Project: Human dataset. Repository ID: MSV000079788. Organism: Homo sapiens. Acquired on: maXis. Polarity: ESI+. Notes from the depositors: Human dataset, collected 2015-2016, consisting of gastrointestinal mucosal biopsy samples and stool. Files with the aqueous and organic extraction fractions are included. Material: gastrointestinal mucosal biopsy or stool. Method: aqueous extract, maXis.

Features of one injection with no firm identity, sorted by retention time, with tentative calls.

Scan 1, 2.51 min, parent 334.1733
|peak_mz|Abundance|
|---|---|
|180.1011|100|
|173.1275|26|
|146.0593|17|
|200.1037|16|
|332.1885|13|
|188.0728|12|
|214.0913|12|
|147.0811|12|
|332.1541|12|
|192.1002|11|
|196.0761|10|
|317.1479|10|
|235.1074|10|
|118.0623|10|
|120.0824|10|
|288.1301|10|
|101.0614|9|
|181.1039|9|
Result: Neutral losses: NH3 to 317.1479. Formula candidates: C15H25N3NaO4+, score 0.10. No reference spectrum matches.

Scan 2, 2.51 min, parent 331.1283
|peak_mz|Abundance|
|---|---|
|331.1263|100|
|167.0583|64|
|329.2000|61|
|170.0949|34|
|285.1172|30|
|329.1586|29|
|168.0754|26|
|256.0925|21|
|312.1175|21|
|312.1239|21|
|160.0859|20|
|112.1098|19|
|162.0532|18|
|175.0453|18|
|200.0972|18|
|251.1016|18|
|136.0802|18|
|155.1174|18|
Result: No confident formula. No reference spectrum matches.

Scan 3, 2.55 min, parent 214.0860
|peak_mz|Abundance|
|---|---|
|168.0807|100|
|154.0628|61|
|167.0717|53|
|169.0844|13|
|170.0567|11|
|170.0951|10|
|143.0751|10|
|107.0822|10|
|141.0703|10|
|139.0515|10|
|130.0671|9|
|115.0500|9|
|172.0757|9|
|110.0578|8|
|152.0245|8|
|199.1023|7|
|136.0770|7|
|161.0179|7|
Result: Neutral losses: CH2O2 to 168.0807. The ion is C13H12NO2+. A better scan would help confirm this.

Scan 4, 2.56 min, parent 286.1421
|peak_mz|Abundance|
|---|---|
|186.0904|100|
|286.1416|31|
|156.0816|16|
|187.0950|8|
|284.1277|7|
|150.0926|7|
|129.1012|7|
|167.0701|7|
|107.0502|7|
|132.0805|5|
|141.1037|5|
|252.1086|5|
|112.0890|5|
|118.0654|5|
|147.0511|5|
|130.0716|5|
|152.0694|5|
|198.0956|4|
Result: Peaks explained: 186.0904 C12H12NO+, 156.0816 C11H10N+, 150.0926 C9H12NO+. Tentative composition C17H20NO3+.

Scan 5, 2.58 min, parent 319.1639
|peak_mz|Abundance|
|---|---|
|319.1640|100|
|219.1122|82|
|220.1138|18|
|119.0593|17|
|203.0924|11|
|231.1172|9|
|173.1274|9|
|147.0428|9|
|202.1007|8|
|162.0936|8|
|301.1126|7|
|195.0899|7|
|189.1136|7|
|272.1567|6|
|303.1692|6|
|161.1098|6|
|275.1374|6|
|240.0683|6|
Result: Likely formula C17H22N2O4 ([M+H]+, ion C17H23N2O4+). A better scan would help confirm this.

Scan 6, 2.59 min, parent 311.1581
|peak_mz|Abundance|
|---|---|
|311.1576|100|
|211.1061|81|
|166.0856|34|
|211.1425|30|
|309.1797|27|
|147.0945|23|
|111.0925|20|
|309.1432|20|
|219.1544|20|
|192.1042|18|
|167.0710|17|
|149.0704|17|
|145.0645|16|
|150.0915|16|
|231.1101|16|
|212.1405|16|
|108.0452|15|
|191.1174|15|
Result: Tentative composition C15H23N2O5+. A better scan would help confirm this.

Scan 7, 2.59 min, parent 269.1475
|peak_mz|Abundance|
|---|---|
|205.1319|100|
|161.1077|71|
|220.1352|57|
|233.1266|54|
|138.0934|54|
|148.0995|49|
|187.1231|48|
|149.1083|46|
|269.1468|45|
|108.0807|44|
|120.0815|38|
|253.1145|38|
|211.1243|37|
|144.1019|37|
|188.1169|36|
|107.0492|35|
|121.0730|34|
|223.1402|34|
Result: Neutral losses: 2 H2O to 233.1266, CH2O2 + H2O to 205.1319. By mass alone: 108.0807 C7H10N+. No confident formula. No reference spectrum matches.

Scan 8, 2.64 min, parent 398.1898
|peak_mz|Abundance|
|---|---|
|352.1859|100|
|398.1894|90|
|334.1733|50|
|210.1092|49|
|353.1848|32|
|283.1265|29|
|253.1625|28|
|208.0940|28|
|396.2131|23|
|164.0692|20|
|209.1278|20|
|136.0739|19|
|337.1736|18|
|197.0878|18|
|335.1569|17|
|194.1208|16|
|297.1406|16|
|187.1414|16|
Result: Neutral losses: CH2O2 to 352.1859, CH2O2 + H2O to 334.1733. No confident formula. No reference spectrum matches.

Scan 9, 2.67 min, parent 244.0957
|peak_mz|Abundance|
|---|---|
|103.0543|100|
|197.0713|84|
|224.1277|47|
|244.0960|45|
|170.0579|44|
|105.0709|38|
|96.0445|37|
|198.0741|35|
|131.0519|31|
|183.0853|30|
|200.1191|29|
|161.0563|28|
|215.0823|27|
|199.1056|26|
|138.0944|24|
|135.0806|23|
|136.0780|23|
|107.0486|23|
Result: Fragments: 135.0806 C9H11O+, 105.0709 C8H9+, 103.0543 C8H7+, 96.0445 C5H6NO+. Likely formula C14H13NO3 ([M+H]+, ion C14H14NO3+). Much of the strong signal is not assigned to this ion.

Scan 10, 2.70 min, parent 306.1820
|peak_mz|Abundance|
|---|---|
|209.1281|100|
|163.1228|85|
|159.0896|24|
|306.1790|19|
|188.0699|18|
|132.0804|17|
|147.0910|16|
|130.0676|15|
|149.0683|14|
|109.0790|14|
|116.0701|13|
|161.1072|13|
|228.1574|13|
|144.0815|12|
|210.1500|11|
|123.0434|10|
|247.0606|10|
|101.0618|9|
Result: By mass alone: 163.1228 C10H15N2+, 161.1072 C10H13N2+, 144.0815 C10H10N+, 132.0804 C9H10N+, 116.0701 C5H10NO2+. Formula candidates: C16H24N3O3+, score 0.45. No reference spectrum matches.

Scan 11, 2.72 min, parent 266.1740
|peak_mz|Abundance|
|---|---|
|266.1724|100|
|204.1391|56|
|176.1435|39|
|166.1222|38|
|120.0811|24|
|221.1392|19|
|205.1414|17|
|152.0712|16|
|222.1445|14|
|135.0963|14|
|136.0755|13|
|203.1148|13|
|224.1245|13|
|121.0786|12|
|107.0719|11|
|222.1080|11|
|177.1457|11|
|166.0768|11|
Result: By mass alone: 120.0811 C8H10N+. Commonly read as 120.0811 (phenylalanine immonium), though other structures fit. Formula candidates: C15H24NO3+, score 0.67. Top candidate: [M+H]+ of C15H23NO3. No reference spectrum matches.

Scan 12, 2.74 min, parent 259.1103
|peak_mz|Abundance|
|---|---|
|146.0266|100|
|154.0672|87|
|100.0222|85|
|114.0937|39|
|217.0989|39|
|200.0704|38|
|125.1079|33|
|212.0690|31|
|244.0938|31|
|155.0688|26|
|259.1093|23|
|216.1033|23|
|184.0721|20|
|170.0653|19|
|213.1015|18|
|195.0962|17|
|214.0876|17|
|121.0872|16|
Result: Neutral losses: CH2O2 + H2O to 195.0962. Tentative composition C11H19N2O3S+. A better scan would help confirm this.

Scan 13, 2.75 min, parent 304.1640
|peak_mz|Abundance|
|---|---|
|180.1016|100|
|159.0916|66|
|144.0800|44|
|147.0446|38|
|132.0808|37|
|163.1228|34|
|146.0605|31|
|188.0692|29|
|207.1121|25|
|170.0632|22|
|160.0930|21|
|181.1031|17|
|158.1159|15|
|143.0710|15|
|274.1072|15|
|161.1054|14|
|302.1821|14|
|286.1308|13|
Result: Assigned ions: 180.1016 C10H14NO2+, 159.0916 C10H11N2+, 144.0800 C10H10N+. [M+H]+ of C16H21N3O3; probably Val-trp, CC(C)C(N)C(=O)NC(Cc1c[nH]c2ccccc12)C(=O)O or a near isomer. Likely class: Carboxylic acids and derivatives.
Candidates for C16H21N3O3 [M+H]+, with the chance of each: Val-trp, CC(C)C(N)C(=O)NC(Cc1c[nH]c2ccccc12)C(=O)O: 8%; tryptophylvaline, CC(C)C(NC(=O)C(N)Cc1c[nH]c2ccccc12)C(=O)O: 8%; not listed: 84%

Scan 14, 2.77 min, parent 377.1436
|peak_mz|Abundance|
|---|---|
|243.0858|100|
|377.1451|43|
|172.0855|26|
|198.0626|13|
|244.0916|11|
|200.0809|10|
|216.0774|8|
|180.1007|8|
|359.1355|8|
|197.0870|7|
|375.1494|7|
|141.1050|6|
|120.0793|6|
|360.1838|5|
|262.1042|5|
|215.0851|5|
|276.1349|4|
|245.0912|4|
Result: Fragment formulas: 359.1355 C17H19N4O5+, 243.0858 C11H15O6+, 216.0774 C11H10N3O2+, 200.0809 C11H10N3O+. Tentatively Riboflavin, Cc1cc2nc3c(=O)[nH]c(=O)nc-3n(CC(O)C(O)C(O)CO)c2cc1C (C17H20N4O6, [M+H]+). Likely class: Pteridines and derivatives.
Candidates for C17H20N4O6 [M+H]+, with the chance of each: Riboflavin, Cc1cc2nc3c(=O)[nH]c(=O)nc-3n(CC(O)C(O)C(O)CO)c2cc1C: 62%; Cc1cc2nc(-c3nnco3)c(=O)n(CC(O)C(O)C(O)CO)c2cc1C: 9%; Cc1cc2nc3[nH]c(=O)n(CC(O)C(O)C(O)CO)c(=O)c3nc2cc1C: 7%; Cc1cccc2c1nc1c(=O)n(C)c(=O)nc-1n2CC(O)C(O)C(O)CO: 6%; not listed: 16%

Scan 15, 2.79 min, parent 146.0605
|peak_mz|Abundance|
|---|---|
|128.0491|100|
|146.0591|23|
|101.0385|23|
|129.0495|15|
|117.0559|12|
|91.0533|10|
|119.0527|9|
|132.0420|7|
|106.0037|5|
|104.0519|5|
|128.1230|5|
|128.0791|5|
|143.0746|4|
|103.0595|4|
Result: Neutral losses: CH3NO to 101.0385. The ion is C9H8NO+. A better scan would help confirm this.

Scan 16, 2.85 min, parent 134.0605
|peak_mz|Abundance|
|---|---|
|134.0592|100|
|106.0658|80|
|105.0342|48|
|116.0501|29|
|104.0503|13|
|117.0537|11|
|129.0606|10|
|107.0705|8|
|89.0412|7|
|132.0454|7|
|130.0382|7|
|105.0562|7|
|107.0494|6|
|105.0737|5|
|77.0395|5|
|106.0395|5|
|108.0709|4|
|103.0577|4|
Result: Neutral losses: H2O to 116.0501, CO to 106.0658, CH2O to 104.0503. Main product ions: 116.0501 C8H6N+, 106.0658 C7H8N+, 105.0342 C7H5O+. Likely formula C8H7NO ([M+H]+, ion C8H8NO+).
Candidates for C8H7NO [M+H]+, with the chance of each: 2-Oxindole, O=C1Cc2ccccc2N1: 22%; 5-hydroxyindole, Oc1ccc2[nH]ccc2c1: 6%; 2H-1,2-benzoxazine, C1=Cc2ccccc2ON1: 4%; 4-Hydroxyindole, Oc1cccc2[nH]ccc12: 3%; not listed: 65%

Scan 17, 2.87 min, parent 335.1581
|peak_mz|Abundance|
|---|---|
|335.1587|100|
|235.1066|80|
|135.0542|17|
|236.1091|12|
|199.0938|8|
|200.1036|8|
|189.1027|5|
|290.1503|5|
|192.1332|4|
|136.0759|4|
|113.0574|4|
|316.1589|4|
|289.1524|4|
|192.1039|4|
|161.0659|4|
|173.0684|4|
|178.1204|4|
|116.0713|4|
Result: Likely formula C17H22N2O5 ([M+H]+, ion C17H23N2O5+). A better scan would help confirm this.

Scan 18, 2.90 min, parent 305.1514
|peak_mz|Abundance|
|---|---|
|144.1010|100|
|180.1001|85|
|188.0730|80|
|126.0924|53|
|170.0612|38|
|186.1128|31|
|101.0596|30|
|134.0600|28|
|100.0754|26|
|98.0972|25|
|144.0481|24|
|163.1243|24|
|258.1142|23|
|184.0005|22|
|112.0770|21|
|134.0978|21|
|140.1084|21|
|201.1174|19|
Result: By mass alone: 126.0924 C7H12NO+, 112.0770 C6H10NO+, 98.0972 C6H12N+. No confident formula. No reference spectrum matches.

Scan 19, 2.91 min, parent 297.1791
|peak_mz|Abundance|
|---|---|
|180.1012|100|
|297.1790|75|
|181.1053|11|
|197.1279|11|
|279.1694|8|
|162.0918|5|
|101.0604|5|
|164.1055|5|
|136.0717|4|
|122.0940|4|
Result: Likely formula C15H24N2O4 ([M+H]+, ion C15H25N2O4+). A better scan would help confirm this.

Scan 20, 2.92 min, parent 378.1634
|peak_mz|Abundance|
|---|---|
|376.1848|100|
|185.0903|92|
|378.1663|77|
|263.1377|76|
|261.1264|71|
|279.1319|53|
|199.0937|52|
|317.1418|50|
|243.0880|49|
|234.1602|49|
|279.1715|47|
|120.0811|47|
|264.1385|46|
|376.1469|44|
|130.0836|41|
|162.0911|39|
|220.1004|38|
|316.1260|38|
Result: Tentative composition C18H24N3O6+. A better scan would help confirm this.

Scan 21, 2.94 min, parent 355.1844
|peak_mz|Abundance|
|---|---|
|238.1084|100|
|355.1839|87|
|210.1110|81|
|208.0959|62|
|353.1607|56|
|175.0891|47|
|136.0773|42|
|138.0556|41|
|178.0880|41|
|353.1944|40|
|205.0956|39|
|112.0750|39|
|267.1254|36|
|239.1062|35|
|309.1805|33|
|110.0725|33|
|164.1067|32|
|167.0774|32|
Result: Neutral losses: CH2O2 to 309.1805. Formula candidates: C17H27N2O6+, score 0.52. Top candidate: [M+H]+ of C17H26N2O6. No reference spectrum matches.

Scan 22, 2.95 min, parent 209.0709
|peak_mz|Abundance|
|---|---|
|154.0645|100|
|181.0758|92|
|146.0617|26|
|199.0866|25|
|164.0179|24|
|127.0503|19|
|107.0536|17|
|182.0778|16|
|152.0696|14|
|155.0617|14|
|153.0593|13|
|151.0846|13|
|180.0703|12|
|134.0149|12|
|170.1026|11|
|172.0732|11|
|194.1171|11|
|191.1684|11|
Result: Neutral losses: CO to 181.0758. Fragments: 181.0758 C12H9N2+, 154.0645 C11H8N+. Tentative composition C13H9N2O+. Much of the strong signal is not assigned to this ion.

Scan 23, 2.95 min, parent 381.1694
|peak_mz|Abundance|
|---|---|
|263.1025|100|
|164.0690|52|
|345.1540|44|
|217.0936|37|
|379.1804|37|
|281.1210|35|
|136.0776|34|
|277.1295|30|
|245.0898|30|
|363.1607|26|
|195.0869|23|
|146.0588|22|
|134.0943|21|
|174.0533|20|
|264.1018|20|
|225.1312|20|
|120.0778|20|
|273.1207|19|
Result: Neutral losses: H2O to 363.1607. No confident formula. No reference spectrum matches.

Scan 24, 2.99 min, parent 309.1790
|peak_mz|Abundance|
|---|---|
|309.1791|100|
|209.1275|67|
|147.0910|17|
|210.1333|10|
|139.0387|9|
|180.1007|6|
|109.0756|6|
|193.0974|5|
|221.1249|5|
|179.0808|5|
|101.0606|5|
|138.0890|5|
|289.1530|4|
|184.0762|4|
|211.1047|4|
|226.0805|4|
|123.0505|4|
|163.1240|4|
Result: Likely formula C16H24N2O4 ([M+H]+, ion C16H25N2O4+). A better scan would help confirm this.

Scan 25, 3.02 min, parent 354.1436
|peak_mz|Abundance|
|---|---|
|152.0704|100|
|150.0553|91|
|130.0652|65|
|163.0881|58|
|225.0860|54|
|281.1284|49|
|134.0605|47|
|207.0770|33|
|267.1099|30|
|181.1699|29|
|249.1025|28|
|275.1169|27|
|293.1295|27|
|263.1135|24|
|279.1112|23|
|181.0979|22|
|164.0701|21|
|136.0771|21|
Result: Neutral losses: C2H5NO2 to 279.1112. Fragments: 152.0704 C8H10NO2+, 150.0553 C8H8NO2+, 130.0652 C9H8N+. Likely formula C19H19N3O4 ([M+H]+, ion C19H20N3O4+).
Candidates for C19H19N3O4 [M+H]+, with the chance of each: Cc1ncc(CO)c(C2NC(C(=O)O)Cc3c2[nH]c2ccccc32)c1O: 46%; Cc1ncc(CO)c(C=NC(Cc2c[nH]c3ccccc23)C(=O)O)c1O: 9%; O=C(O)C1=CC(=CC=NC(Cc2c[nH]c3ccccc23)C(=O)O)CCN1: 3%; not listed: 42%
